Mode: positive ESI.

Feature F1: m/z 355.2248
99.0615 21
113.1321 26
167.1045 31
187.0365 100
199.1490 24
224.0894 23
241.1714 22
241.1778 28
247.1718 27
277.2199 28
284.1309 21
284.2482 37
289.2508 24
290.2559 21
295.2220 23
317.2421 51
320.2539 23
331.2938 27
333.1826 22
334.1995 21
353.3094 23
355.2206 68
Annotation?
Small ions: 113.1321 C8H17+. Formula: undetermined. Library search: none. Eluted at 5.6 min.

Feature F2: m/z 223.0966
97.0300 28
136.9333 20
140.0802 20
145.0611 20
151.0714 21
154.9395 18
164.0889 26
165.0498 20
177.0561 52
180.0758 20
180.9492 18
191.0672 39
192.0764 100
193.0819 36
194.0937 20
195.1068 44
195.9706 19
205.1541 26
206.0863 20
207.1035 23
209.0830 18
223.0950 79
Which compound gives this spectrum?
Ion formula C12H15O4+; adduct and structure open. A better scan would help confirm this. Much of the strong signal is not assigned to this ion. Eluted at 5.6 min.

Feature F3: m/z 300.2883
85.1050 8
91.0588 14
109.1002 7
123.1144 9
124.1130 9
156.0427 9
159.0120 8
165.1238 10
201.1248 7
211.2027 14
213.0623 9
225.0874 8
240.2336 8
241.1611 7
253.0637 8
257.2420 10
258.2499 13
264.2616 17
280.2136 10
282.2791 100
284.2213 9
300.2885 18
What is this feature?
Tentative composition C18H38NO2+. A better scan would help confirm this. Eluted at 5.6 min.
Assigned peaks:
109.1002 C8H13+
124.1130 C8H14N+
240.2336 C15H30NO+ loss of C3H8O
282.2791 C18H36NO+ loss of H2O
300.2885 C18H38NO2+ precursor

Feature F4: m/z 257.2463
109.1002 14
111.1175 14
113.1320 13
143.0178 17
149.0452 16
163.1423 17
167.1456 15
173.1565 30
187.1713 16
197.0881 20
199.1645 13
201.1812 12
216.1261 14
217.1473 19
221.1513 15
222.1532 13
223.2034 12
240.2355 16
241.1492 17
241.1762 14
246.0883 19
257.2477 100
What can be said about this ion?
Tentative composition C16H33O2+. A better scan would help confirm this. Much of the strong signal is not assigned to this ion. Eluted at 5.6 min.

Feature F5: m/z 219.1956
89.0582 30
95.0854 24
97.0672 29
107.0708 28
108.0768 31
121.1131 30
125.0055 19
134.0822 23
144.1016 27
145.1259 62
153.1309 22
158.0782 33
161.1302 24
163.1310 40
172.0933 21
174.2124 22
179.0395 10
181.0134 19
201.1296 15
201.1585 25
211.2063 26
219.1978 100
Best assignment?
Small ions: 107.0708 C4H11O3+. Formula: undetermined. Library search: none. Eluted at 5.7 min.

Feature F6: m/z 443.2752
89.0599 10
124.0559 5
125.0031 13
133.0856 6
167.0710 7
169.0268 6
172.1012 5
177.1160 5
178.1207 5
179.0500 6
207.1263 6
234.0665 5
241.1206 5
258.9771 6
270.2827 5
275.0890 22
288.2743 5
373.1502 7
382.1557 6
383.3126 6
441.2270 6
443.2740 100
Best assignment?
Small ions: 89.0599 C4H9O2+. Often a marker: 89.0599 (polyethylene glycol unit); isomers are possible. Formula: undetermined. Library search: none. Eluted at 5.7 min.

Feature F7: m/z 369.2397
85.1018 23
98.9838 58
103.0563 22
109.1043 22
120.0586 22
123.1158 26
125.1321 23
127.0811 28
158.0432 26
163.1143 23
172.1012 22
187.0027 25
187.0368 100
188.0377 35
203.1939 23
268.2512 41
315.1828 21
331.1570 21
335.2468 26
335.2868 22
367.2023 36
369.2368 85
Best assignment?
Small ions: 125.1321 C9H17+, 85.1018 C6H13+. Formula: undetermined. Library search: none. Eluted at 5.7 min.

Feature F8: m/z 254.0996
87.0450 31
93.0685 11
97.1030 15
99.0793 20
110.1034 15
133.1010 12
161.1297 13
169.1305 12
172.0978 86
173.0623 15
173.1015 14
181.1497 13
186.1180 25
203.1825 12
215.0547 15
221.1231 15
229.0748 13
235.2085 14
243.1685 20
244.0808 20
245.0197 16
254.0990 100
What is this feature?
Tentative composition C10H17NNaO5+. Eluted at 5.7 min.

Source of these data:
Species: Homo sapiens
Mass spectrometer: maXis
Preparation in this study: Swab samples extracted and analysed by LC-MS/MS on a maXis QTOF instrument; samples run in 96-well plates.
Material: skin of right hand
Data set: Amazon skin and environmental samples
Keywords: Amazon, skin, environment
